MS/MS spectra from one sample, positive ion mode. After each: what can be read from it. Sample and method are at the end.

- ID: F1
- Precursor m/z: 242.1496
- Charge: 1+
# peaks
(242.151;95.8) [C11H20N3O3+ precursor]
(225.159;52.4)
(225.124;100.0) [C11H17N2O3+ (NH3 lost)]
(197.165;11.1)
(197.129;4.1) [C10H17N2O2+ (CH3NO lost)]
(169.097;3.3)
(169.061;2.5)
(141.102;10.2) [C7H13N2O+ (C4H7NO2 lost)]
(141.066;14.7) [C6H9N2O2+ (C5H11NO lost)]
(129.102;30.0) [C6H13N2O+ (C5H7NO2 lost)]
(113.108;2.9)
(112.076;4.6) [C6H10NO+ (C5H10N2O2 lost)]
(110.071;5.4) [C5H8N3+ (C6H12O3 lost)]
(86.097;17.6) [C5H12N+ (C6H8N2O3 lost)]
(86.060;5.3) [C4H8NO+ (C7H12N2O2 lost)]
(84.081;23.2) [C5H10N+ (C6H10N2O3 lost)]
(72.081;6.1) [C4H10N+ (C7H10N2O3 lost)]
(70.066;14.0) [C4H8N+ (C7H12N2O3 lost)]
ID: Ion C11H20N3O3+, likely [M+H]+ of C11H19N3O3; structure open. Observed at 0.6 min.
Possible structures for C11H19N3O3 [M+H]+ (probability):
CC(C)CC1NC(=O)C(CCC(N)=O)NC1=O 0.48
NCCCCC1NC(=O)C2CC(O)CN2C1=O (in silico) 0.03
other 0.49

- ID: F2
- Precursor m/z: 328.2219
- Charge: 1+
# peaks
(328.224;20.4) [C16H30N3O4+ precursor]
(229.155;92.2) [C11H21N2O3+ (C5H9NO lost)]
(215.139;23.5) [C10H19N2O3+ (C6H11NO lost)]
(211.144;5.2) [C11H19N2O2+ (C5H11NO2 lost)]
(197.129;16.9) [C10H17N2O2+ (C6H13NO2 lost)]
(185.165;1.7)
(183.150;8.0) [C10H19N2O+ (C6H11NO3 lost)]
(169.134;19.6) [C9H17N2O+ (C7H13NO3 lost)]
(132.102;1.6)
(126.055;1.3)
(116.071;2.9)
(112.087;1.8)
(110.072;2.0)
(98.060;2.2)
(86.097;9.4) [C5H12N+]
(84.081;3.0)
(72.081;17.2) [C4H10N+]
(70.066;100.0) [C4H8N+]
ID: [M+H]+ of C16H29N3O4; a weak lead is Diprotin B, CC(C)CC(NC(=O)C1CCCN1C(=O)C(N)C(C)C)C(=O)O or something close to it. Class: Carboxylic acids and derivatives. Observed at 0.7 min.
Possible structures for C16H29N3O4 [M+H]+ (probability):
Diprotin B, CC(C)CC(NC(=O)C1CCCN1C(=O)C(N)C(C)C)C(=O)O 0.30
CCC(C)C(NC(=O)C1CCCN1C(=O)C(N)C(C)C)C(=O)O 0.11
other 0.59

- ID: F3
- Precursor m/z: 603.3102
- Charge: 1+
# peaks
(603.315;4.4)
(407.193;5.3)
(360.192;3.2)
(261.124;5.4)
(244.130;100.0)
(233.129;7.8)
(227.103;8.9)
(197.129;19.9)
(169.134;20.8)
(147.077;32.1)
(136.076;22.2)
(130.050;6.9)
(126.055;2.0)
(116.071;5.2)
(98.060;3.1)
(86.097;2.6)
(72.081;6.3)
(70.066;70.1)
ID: Small ions: 169.134 C9H17N2O+, 147.077 C5H11N2O3+, 136.076 C8H10NO+, 130.050 C5H8NO3+, 116.071 C5H10NO2+, 72.081 C4H10N+, 70.066 C4H8N+. Ranked ion formulas (unconfirmed): C24H43N8O10+ 0.21. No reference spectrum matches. Observed at 0.7 min.

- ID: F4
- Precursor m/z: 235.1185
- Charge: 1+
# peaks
(235.119;100.0) [C11H15N4O2+ precursor]
(217.109;0.8) [C11H13N4O+ (H2O lost)]
(211.941;4.3)
(207.124;2.5) [C10H15N4O+ (CO lost)]
(193.930;11.8)
(193.883;0.7)
(188.925;1.7)
(170.914;2.3)
(166.061;3.5) [C7H8N3O2+ (C4H7N lost)]
(162.103;5.4) [C9H12N3+ (C2H3NO2 lost)]
(138.067;2.2) [C6H8N3O+ (C5H7NO lost)]
(129.033;0.6) [C9H5O+ (C2H10N4O lost)]
(110.071;15.2) [C5H8N3+ histidine immonium]
(82.053;1.6)
(70.065;6.9) [C4H8N+ pyrrolinium (proline/pyrrolidine immonium)]
ID: Likely Cyclo(his-pro), O=C1C(Cc2cnc[nH]2)N=C(O)C2CCCN12 (C11H14N4O2, [M+H]+). Class: Carboxylic acids and derivatives. Observed at 0.8 min.
Possible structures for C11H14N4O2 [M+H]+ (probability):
Cyclo(his-pro), O=C1C(Cc2cnc[nH]2)N=C(O)C2CCCN12 0.76
other 0.24

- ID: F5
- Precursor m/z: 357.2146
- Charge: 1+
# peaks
(357.214;28.6) [C16H29N4O5+ precursor]
(244.130;100.0) [C10H18N3O4+ (C6H11NO lost)]
(240.136;1.6)
(227.103;7.4) [C10H15N2O4+ (C6H14N2O lost)]
(211.144;14.3) [C11H19N2O2+ (C5H10N2O3 lost)]
(183.150;14.0) [C10H19N2O+ (C6H10N2O4 lost)]
(147.077;41.5) [C5H11N2O3+]
(130.050;11.2) [C5H8NO3+]
(129.103;3.6)
(126.055;1.4)
(101.071;2.4)
(98.060;2.0)
(86.097;11.3) [C5H12N+]
(84.045;1.5)
(70.066;53.1) [C4H8N+]
ID: [M+H]+ of C16H28N4O5; a weak lead is Ile-Pro-Gln, CCC(C)C(N)C(=O)N1CCCC1C(=O)NC(CCC(N)=O)C(=O)O or something close to it. Observed at 1.1 min.
Possible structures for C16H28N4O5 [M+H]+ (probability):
Ile-Pro-Gln, CCC(C)C(N)C(=O)N1CCCC1C(=O)NC(CCC(N)=O)C(=O)O 0.38
Leu-Pro-Gln, CC(C)CC(N)C(=O)N1CCCC1C(=O)NC(CCC(N)=O)C(=O)O 0.20
other 0.42

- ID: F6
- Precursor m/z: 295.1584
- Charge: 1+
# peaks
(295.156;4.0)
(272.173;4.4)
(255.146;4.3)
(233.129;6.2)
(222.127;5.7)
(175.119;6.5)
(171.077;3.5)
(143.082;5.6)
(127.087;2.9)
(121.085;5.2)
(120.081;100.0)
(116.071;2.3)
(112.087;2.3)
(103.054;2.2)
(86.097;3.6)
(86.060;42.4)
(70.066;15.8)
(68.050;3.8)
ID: Small ions: 120.081 C8H10N+, 86.060 C4H8NO+, 70.066 C4H8N+. No confident formula. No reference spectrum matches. Observed at 1.3 min.

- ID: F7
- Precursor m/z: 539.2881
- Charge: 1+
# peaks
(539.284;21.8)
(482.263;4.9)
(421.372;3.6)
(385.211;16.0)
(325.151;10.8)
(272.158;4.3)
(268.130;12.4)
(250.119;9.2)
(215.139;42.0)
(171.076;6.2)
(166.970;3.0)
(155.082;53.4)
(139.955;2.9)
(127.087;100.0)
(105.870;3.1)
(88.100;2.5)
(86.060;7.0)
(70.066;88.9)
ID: Small ions: 171.076 C7H11N2O3+, 155.082 C7H11N2O2+, 127.087 C6H11N2O+, 86.060 C4H8NO+, 70.066 C4H8N+. No confident formula. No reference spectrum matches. Observed at 1.5 min.

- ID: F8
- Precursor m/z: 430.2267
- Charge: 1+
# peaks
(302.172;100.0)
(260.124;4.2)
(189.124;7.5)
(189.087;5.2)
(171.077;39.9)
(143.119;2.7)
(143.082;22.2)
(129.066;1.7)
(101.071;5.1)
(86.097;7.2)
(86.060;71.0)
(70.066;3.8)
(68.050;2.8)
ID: Small ions: 171.077 C7H11N2O3+, 143.082 C6H11N2O2+, 101.071 C4H9N2O+, 86.097 C5H12N+, 86.060 C4H8NO+. No confident formula. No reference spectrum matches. Observed at 1.7 min.

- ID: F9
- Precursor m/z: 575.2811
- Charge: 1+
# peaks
(575.285;9.0) [C27H39N6O8+ precursor]
(573.563;4.7)
(428.216;12.9)
(331.162;13.5) [C13H23N4O6+]
(255.890;5.4)
(245.129;13.6) [C14H17N2O2+]
(226.120;12.7)
(217.135;39.0) [C13H17N2O+]
(216.098;6.9) [C8H14N3O4+]
(120.081;35.6) [C8H10N+]
(115.087;4.3) [C5H11N2O+]
(106.990;4.6)
(101.071;4.5) [C4H9N2O+]
(70.066;100.0) [C4H8N+]
ID: [M+H]+ of C27H38N6O8; a weak lead is NC(=O)CCC(NC(=O)C1CCCN1C(=O)C1CCCN1C(=O)C(N)Cc1ccccc1)C(=O)NC(CO)C(=O)O or something close to it. Class: Polypeptides. Observed at 1.9 min.
Possible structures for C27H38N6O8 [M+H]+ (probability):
NC(=O)CCC(NC(=O)C1CCCN1C(=O)C1CCCN1C(=O)C(N)Cc1ccccc1)C(=O)NC(CO)C(=O)O 0.43
other 0.57

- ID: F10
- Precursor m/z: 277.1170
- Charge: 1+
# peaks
(277.119;95.7) [C14H17N2O4+ precursor]
(260.112;3.0)
(249.124;5.8) [C13H17N2O3+ (CO lost)]
(232.116;2.3)
(231.114;2.6)
(212.945;2.3)
(171.077;12.6) [C7H11N2O3+ (C7H6O lost)]
(170.069;2.3)
(147.044;5.7) [C9H7O2+ (C5H10N2O2 lost)]
(136.076;100.0) [C8H10NO+ (C6H7NO3 lost)]
(121.084;2.7)
(119.049;3.3)
(114.055;15.1) [C5H8NO2+ (C9H9NO2 lost)]
(107.049;18.7) [C7H7O+ (C7H10N2O3 lost)]
(91.054;2.3)
(86.060;35.0) [C4H8NO+ (C10H9NO3 lost)]
(79.941;2.1)
(70.066;4.1) [C4H8N+]
ID: [M+H]+ of C14H16N2O4; a weak lead is cyclo(3-Hydroxy-Pro-Tyr), O=C1NC(Cc2ccc(O)cc2)C(=O)N2CC(O)CC12 or something close to it. Class: Carboxylic acids and derivatives. Observed at 1.9 min.
Possible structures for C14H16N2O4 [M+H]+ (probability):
cyclo(3-Hydroxy-Pro-Tyr), O=C1NC(Cc2ccc(O)cc2)C(=O)N2CC(O)CC12 0.63
other 0.37

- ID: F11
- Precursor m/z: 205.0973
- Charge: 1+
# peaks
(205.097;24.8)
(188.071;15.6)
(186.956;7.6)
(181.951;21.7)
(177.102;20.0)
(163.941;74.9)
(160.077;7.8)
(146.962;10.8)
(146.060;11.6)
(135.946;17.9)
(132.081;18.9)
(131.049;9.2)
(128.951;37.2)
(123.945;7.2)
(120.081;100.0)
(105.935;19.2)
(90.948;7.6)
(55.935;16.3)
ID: Tentative composition C11H13N2O2+. Much of the strong signal is not assigned to this ion. Observed at 2.2 min.

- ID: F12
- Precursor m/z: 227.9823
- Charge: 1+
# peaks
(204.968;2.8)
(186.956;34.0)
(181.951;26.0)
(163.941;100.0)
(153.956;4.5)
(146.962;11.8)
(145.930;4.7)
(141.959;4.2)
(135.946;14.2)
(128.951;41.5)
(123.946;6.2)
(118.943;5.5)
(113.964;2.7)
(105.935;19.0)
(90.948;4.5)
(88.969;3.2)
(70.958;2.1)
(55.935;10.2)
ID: Likely inorganic or metal-containing ion. Observed at 2.3 min.

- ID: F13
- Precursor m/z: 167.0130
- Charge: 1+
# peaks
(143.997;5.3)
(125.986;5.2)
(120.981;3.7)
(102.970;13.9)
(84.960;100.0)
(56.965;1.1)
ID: Likely inorganic or metal-containing ion. Observed at 2.7 min.

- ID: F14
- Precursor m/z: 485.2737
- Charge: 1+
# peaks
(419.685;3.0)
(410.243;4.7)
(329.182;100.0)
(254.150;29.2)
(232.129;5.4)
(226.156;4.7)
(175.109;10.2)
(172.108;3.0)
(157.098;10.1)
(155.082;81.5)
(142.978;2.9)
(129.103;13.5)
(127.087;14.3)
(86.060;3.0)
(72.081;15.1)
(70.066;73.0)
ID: Small ions: 155.082 C7H11N2O2+, 129.103 C6H13N2O+, 127.087 C6H11N2O+, 72.081 C4H10N+, 70.066 C4H8N+. No confident formula. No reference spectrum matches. Observed at 3.0 min.

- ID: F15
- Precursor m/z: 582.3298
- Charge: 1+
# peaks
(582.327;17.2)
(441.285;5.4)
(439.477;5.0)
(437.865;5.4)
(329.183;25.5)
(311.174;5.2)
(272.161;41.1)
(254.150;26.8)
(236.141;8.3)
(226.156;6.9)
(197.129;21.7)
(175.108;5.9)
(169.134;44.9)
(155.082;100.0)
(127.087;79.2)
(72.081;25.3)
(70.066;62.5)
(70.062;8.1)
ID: Small ions: 169.134 C9H17N2O+, 155.082 C7H11N2O2+, 127.087 C6H11N2O+, 72.081 C4H10N+, 70.066 C4H8N+. No confident formula. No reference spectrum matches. Observed at 3.2 min.

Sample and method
Sample origin: Bifidobacterium adolescentis
Acquired on: Q Exactive
Sample: extract: methanol-water (4:1); setting: anaerobic culture; medium: diluted BHI (5x) with added chemical compounds; method: C18 reverse phase, positive mode, Q Exactive; time: 120 h
Dataset: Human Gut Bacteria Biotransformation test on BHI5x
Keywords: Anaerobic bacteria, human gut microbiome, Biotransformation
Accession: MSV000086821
